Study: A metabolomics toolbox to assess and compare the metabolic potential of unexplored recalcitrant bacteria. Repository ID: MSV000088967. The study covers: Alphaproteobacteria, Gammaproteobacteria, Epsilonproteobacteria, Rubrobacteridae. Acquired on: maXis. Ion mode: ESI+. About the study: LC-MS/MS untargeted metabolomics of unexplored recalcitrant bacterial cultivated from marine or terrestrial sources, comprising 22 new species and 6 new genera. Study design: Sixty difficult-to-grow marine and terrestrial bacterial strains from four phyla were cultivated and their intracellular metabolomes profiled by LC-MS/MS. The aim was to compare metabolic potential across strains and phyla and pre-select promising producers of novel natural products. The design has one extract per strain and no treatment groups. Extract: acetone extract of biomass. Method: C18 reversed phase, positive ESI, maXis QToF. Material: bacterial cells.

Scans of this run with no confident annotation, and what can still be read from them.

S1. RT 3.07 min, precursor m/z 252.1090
136.062 (100, C5H6N5+ protonated adenine), 234.952 (13), 216.942 (11), 119.035 (11, C5H3N4+), 198.931 (11), 137.066 (6)
Best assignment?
[M+H]+ of C10H13N5O3, probably Deoxyadenosine, Nc1ncnc2c1ncn2C1CC(O)C(CO)O1.
Chance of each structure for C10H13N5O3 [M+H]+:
Deoxyadenosine, Nc1ncnc2c1ncn2C1CC(O)C(CO)O1 (78%)
not listed (22%)

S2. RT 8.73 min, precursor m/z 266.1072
182.050 (100, C6H8N5S+ loss of C5H8O), 266.107 (28, C11H16N5OS+ (precursor)), 134.046 (20, C5H4N5+), 248.097 (14, C11H14N5S+ loss of H2O), 107.035 (9, C4H3N4+), 183.053 (8), 231.070 (5, C11H11N4S+ loss of H2O + NH3)
Annotation?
[M+H]+ of C11H15N5OS, probably CSc1nc(NCC=C(C)CO)c2[nH]cnc2n1. Class: Imidazopyrimidines.
Chance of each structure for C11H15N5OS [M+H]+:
CSc1nc(NCC=C(C)CO)c2[nH]cnc2n1 (79%)
not listed (21%)

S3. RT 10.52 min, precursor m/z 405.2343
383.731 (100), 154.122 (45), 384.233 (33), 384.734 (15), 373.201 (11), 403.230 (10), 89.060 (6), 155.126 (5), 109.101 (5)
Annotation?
Low-mass fragments fit 109.101 C8H13+, 89.060 C4H9O2+. No formula scored well. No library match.

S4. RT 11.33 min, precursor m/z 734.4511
215.127 (100, C11H19O4+), 303.180 (24, C15H27O6+), 259.154 (23, C13H23O5+), 133.086 (18, C6H13O3+), 89.059 (15, C4H9O2+), 216.131 (15), 347.206 (14, C17H31O7+), 177.112 (11, C8H17O4+), 97.101 (8, C7H13+), 699.413 (6, C33H63O15+ loss of H2O + NH3), 734.447 (6, C33H68NO16+ (precursor)), 83.086 (6, C6H11+), 304.183 (5), 391.232 (5, C19H35O8+), 435.257 (4)
Annotation?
Ion C33H68NO16+, likely [M+NH4]+ of C33H64O16; structure open.

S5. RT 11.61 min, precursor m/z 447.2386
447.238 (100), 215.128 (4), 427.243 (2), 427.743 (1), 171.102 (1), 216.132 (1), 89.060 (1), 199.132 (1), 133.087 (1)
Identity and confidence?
Low-mass fragments fit 133.087 C6H13O3+, 89.060 C4H9O2+. Often a marker: 133.087 (polyethylene glycol unit), 89.060 (polyethylene glycol unit); isomers are possible. No formula scored well. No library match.

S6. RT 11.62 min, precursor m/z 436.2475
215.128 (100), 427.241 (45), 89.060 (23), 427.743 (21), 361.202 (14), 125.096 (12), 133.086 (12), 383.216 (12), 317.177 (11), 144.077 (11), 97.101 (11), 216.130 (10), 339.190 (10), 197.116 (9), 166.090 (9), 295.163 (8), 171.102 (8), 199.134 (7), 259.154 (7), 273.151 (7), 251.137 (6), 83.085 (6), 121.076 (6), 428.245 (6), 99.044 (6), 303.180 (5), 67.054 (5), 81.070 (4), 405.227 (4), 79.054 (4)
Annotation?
Low-mass fragments fit 121.076 C7H9N2+, 97.101 C7H13+, 89.060 C4H9O2+, 83.085 C6H11+. Often a marker: 89.060 (polyethylene glycol unit); isomers are possible. No formula scored well. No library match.

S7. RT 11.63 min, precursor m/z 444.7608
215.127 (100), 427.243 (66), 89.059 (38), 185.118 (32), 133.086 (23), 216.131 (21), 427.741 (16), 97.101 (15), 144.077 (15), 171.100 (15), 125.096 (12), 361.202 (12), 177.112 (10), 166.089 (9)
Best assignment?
Low-mass fragments fit 97.101 C7H13+, 89.059 C4H9O2+. Often a marker: 89.059 (polyethylene glycol unit); isomers are possible. No formula scored well. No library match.

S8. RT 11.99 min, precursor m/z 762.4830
199.133 (100, C11H19O3+), 200.135 (12), 133.086 (12, C6H13O3+), 89.059 (10, C4H9O2+), 109.101 (9, C8H13+), 67.054 (8, C5H7+), 177.112 (5, C8H17O4+), 762.480 (3, C35H72NO16+ (precursor)), 243.159 (3), 225.148 (3), 331.211 (3), 81.070 (2)
What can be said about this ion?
Ion formula probably C35H72NO16+.
